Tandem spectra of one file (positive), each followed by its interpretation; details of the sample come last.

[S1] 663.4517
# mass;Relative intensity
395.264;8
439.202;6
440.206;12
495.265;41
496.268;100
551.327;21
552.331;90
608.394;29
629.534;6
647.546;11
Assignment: Likely Tris(2,4-di-tert-butylphenyl)phosphate, CC(C)(C)c1ccc(OP(=O)(Oc2ccc(C(C)(C)C)cc2C(C)(C)C)Oc2ccc(C(C)(C)C)cc2C(C)(C)C)c(C(C)(C)C)c1 (C42H63O4P, [M+H]+). Retention 26.5 min.

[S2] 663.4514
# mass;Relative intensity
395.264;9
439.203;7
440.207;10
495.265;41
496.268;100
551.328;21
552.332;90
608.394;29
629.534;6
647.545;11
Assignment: Likely Tris(2,4-di-tert-butylphenyl)phosphate, CC(C)(C)c1ccc(OP(=O)(Oc2ccc(C(C)(C)C)cc2C(C)(C)C)Oc2ccc(C(C)(C)C)cc2C(C)(C)C)c(C(C)(C)C)c1 (C42H63O4P, [M+H]+). Retention 26.7 min.

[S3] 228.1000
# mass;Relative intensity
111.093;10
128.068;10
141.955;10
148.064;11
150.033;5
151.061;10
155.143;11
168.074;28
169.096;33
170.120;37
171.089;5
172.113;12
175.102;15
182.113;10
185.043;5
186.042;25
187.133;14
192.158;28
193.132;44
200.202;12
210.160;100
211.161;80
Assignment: Low-mass fragments fit 172.113 C12H14N+, 111.093 C6H11N2+. No formula scored well. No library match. Retention 27.2 min.

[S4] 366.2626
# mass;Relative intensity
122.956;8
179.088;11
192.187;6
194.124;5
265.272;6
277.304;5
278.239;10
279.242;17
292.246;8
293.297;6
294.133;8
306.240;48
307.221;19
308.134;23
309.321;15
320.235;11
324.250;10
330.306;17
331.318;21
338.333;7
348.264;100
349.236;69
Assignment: Neutral losses: NH3 to 349.236, C2H4O2 to 306.240. No formula scored well. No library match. Retention 27.5 min.

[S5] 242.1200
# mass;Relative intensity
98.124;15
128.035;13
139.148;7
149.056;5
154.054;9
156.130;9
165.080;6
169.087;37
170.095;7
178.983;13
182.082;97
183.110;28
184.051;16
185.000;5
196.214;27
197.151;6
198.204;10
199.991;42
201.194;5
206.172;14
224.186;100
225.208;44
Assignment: Low-mass fragments fit 139.148 C10H19+. No formula scored well. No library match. Retention 27.6 min.

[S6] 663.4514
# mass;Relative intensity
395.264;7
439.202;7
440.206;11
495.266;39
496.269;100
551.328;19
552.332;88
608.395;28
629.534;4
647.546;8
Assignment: Likely Tris(2,4-di-tert-butylphenyl)phosphate, CC(C)(C)c1ccc(OP(=O)(Oc2ccc(C(C)(C)C)cc2C(C)(C)C)Oc2ccc(C(C)(C)C)cc2C(C)(C)C)c(C(C)(C)C)c1 (C42H63O4P, [M+H]+). Retention 27.6 min.

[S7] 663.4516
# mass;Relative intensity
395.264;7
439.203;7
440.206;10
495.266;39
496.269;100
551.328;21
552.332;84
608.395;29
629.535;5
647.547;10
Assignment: Likely Tris(2,4-di-tert-butylphenyl)phosphate, CC(C)(C)c1ccc(OP(=O)(Oc2ccc(C(C)(C)C)cc2C(C)(C)C)Oc2ccc(C(C)(C)C)cc2C(C)(C)C)c(C(C)(C)C)c1 (C42H63O4P, [M+H]+). Retention 27.1 min.

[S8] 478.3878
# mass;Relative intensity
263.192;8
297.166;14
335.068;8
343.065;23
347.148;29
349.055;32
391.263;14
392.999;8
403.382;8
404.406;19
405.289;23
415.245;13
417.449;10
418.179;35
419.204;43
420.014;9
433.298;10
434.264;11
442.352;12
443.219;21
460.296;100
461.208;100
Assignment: Best ion formula, uncertain: C29H52NO4+. A better scan would help confirm this. Some main peaks are unassigned, so the spectrum may be mixed. Retention 27.0 min.

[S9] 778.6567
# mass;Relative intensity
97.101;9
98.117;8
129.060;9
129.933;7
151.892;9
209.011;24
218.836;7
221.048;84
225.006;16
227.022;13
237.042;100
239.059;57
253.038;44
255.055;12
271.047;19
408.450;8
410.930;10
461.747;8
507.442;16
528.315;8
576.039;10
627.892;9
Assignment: Best ion formula, uncertain: C47H88NO7+. A better scan would help confirm this. Retention 26.6 min.

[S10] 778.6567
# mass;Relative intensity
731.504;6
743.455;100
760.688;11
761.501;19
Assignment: Best ion formula, uncertain: C47H88NO7+. A better scan would help confirm this. Some main peaks are unassigned, so the spectrum may be mixed. Retention 26.6 min.

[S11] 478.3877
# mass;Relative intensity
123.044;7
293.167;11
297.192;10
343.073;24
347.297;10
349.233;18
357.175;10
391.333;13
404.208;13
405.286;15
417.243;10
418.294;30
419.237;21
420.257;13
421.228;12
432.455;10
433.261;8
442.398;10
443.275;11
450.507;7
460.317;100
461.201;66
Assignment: Best ion formula, uncertain: C29H52NO4+. A better scan would help confirm this. Some main peaks are unassigned, so the spectrum may be mixed. Retention 27.3 min.

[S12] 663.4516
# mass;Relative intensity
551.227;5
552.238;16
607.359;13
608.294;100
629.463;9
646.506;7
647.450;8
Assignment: The ion is C42H64O4P+. A better scan would help confirm this. Some main peaks are unassigned, so the spectrum may be mixed. Retention 27.2 min.

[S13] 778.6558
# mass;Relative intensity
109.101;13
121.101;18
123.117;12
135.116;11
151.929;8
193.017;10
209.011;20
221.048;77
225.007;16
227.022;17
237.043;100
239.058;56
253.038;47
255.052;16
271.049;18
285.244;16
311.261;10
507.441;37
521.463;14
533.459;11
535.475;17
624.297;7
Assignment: Best ion formula, uncertain: C47H88NO7+. A better scan would help confirm this. Retention 26.4 min.

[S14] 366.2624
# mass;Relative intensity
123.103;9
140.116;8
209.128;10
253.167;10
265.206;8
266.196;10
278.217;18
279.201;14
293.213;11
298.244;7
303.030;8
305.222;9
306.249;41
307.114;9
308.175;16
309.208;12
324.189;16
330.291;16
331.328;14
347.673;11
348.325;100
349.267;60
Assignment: Best ion formula, uncertain: C21H36NO4+. A better scan would help confirm this. Some main peaks are unassigned, so the spectrum may be mixed. Retention 27.0 min.

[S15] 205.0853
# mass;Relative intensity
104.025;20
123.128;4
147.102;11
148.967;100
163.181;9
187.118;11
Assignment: Best ion formula, uncertain: C12H13O3+. A better scan would help confirm this. Some main peaks are unassigned, so the spectrum may be mixed. Retention 27.3 min.

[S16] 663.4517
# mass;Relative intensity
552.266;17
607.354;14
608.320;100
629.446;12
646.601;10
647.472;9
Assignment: The ion is C42H64O4P+. A better scan would help confirm this. Some main peaks are unassigned, so the spectrum may be mixed. Retention 26.5 min.

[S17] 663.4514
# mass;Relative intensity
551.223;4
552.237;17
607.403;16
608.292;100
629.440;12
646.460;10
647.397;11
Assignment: The ion is C42H64O4P+. A better scan would help confirm this. Some main peaks are unassigned, so the spectrum may be mixed. Retention 27.0 min.

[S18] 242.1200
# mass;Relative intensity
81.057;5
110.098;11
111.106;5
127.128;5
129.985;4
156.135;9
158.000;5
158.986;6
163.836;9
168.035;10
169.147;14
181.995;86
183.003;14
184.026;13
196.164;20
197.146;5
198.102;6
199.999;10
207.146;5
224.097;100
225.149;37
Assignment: Best ion formula, uncertain: C12H20NO2S+. A better scan would help confirm this. Some main peaks are unassigned, so the spectrum may be mixed. Retention 25.6 min.

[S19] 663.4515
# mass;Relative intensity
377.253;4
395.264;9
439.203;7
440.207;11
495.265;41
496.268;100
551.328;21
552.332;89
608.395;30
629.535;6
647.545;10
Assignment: Likely Tris(2,4-di-tert-butylphenyl)phosphate, CC(C)(C)c1ccc(OP(=O)(Oc2ccc(C(C)(C)C)cc2C(C)(C)C)Oc2ccc(C(C)(C)C)cc2C(C)(C)C)c(C(C)(C)C)c1 (C42H63O4P, [M+H]+). Retention 26.3 min.

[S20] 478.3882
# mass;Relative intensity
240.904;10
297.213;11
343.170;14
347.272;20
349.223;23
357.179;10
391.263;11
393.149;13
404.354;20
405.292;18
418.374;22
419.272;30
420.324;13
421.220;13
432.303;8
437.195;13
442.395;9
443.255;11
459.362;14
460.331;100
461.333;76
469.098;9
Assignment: Best ion formula, uncertain: C29H52NO4+. A better scan would help confirm this. Some main peaks are unassigned, so the spectrum may be mixed. Retention 27.2 min.

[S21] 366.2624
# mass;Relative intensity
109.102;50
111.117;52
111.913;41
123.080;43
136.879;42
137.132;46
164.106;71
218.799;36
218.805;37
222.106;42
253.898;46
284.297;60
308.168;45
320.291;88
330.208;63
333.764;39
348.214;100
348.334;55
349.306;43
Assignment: Best ion formula, uncertain: C21H36NO4+. A better scan would help confirm this. Retention 27.0 min.

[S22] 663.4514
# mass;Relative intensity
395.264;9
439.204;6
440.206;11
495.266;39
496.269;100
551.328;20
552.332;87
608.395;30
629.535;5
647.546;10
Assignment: Likely Tris(2,4-di-tert-butylphenyl)phosphate, CC(C)(C)c1ccc(OP(=O)(Oc2ccc(C(C)(C)C)cc2C(C)(C)C)Oc2ccc(C(C)(C)C)cc2C(C)(C)C)c(C(C)(C)C)c1 (C42H63O4P, [M+H]+). Retention 26.9 min.

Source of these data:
Instrument: LTQ Velos ETD
Study design: Cerebrospinal fluid from patients with undiagnosed diseases, their relatives and a reference population of people with no known metabolic disease was analysed by lipidomics and metabolomics. Each patient is compared against the reference population to find outlying metabolites and lipids.
Run details: run type: blank; method: LC-MS/MS lipidomics, positive mode
Dataset: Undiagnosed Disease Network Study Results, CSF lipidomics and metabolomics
